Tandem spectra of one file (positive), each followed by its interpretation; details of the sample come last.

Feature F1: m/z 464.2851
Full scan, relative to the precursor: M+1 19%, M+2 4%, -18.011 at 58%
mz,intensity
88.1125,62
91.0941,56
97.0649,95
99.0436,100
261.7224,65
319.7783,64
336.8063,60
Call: Ion formula probably C22H42NO9+. This scan alone may not settle the call. It comes off at 1674 s. Collision energy 30.
Peak formulas, by exact mass: 99.0436: C5H7O2+; 97.0649: C6H9O+

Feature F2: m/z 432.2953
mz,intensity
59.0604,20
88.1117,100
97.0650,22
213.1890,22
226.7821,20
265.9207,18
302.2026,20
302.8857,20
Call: Ion formula probably C22H42NO7+. This scan alone may not settle the call. The spectrum may be mixed. It comes off at 1674 s. Collision energy 30.
Peak formulas, by exact mass: 97.0650: C6H9O+; 88.1117: C5H14N+

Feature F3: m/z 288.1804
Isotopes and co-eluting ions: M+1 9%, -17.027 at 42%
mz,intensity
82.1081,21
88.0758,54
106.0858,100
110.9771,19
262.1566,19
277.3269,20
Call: Ion formula probably C14H26NO5+. It comes off at 1674 s. Collision energy 30.
Peak formulas, by exact mass: 106.0858: C4H12NO2+; 88.0758: C4H10NO+

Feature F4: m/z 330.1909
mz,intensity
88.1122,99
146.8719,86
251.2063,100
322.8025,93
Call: Ion formula C16H28NO6+; adduct and structure open. This scan alone may not settle the call. Some main peaks are unassigned, so the spectrum may be mixed. The spectrum may be mixed. It comes off at 1674 s. Collision energy 30.

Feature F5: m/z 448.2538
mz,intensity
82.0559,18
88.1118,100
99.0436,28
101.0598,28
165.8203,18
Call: By mass alone: 101.0598 C5H9O2+, 99.0436 C5H7O2+, 88.1118 C5H14N+. Formula: undetermined. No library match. The spectrum may be mixed. It comes off at 1674 s. Collision energy 30.

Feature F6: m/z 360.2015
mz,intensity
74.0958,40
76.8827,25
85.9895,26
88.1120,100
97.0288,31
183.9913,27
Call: Ion formula probably C17H30NO7+. This scan alone may not settle the call. The spectrum may be mixed. It comes off at 1674 s. Collision energy 30.
Peak formulas, by exact mass: 97.0288: C5H5O2+; 88.1120: C5H14N+; 74.0958: C4H12N+

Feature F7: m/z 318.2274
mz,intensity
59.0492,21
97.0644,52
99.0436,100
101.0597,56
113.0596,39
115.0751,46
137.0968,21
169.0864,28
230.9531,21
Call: Ion formula probably C16H32NO5+. The spectrum may be mixed. It comes off at 1674 s. Collision energy 30.
Peak formulas, by exact mass: 169.0864: C9H13O3+; 137.0968: C9H13O+; 115.0751: C6H11O2+; 113.0596: C6H9O2+; 101.0597: C5H9O2+; 99.0436: C5H7O2+; 97.0644: C6H9O+; 59.0492: C3H7O+

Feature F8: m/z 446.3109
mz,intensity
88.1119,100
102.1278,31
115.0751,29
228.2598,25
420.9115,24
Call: By mass alone: 115.0751 C6H11O2+, 102.1278 C6H16N+, 88.1119 C5H14N+. Tentative formulas, best first: C23H44NO7+, score 0.59. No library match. The spectrum may be mixed. It comes off at 1674 s. Collision energy 30.

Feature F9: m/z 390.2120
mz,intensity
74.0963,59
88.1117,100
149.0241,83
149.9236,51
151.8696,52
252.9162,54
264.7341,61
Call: Ion formula probably C18H32NO8+. This scan alone may not settle the call. The spectrum may be mixed. It comes off at 1674 s. Collision energy 30.

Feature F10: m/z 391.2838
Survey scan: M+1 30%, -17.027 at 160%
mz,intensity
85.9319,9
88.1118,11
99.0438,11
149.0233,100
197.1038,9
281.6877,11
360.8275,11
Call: Ion formula probably C24H39O4+. Class: Benzene and substituted derivatives. It comes off at 1675 s. Collision energy 30.
Peak formulas, by exact mass: 149.0233: C8H5O3+; 99.0438: C5H7O2+

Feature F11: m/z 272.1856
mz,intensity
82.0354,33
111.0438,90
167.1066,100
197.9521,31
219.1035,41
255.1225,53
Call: Ion formula probably C14H26NO4+. This scan alone may not settle the call. The spectrum may be mixed. It comes off at 1675 s. Collision energy 30.
Peak formulas, by exact mass: 167.1066: C10H15O2+; 111.0438: C6H7O2+

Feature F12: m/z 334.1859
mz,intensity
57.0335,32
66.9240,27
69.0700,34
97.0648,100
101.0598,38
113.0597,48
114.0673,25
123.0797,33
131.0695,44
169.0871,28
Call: Likely formula C15H24O7 ([M+NH4]+, ion C15H28NO7+). This scan alone may not settle the call. The spectrum may be mixed. It comes off at 1675 s. Collision energy 30.
Peak formulas, by exact mass: 131.0695: C6H11O3+; 123.0797: C8H11O+; 113.0597: C6H9O2+; 101.0598: C5H9O2+; 97.0648: C6H9O+; 69.0700: C5H9+; 57.0335: C3H5O+

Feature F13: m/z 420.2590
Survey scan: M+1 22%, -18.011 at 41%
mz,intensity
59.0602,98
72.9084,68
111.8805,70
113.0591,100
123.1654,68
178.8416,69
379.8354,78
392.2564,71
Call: Ion formula probably C20H38NO8+. This scan alone may not settle the call. Some main peaks are unassigned, so the spectrum may be mixed. It comes off at 1675 s. Collision energy 30.

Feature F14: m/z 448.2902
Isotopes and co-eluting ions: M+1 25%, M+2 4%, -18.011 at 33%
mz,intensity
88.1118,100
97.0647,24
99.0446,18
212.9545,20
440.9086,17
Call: Ion formula C22H42NO8+; adduct and structure open. This scan alone may not settle the call. It comes off at 1675 s. Collision energy 30.
Peak formulas, by exact mass: 99.0446: C5H7O2+; 97.0647: C6H9O+

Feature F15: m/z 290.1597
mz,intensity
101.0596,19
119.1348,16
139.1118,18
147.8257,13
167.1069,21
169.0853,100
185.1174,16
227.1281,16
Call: Likely formula C13H20O6 ([M+NH4]+, ion C13H24NO6+). The spectrum may be mixed. It comes off at 1675 s. Collision energy 30.
Peak formulas, by exact mass: 227.1281: C12H19O4+ (CH5NO2 lost); 185.1174: C10H17O3+; 169.0853: C9H13O3+; 167.1069: C10H15O2+; 139.1118: C9H15O+; 101.0596: C5H9O2+

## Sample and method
Sample origin: Caenorhabditis elegans
Acquired on: Thermo Orbitrap ID-X Tribrid
Method: positive mode lipidomics, C18
Time: day 1 adult
Medium: NGM plates with OP50, 51 mM NaCl
Genotype: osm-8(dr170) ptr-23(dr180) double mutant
Material: whole worms (day 1 adults)
Sample metadata: sample source: C.Elegans tissue
Dataset: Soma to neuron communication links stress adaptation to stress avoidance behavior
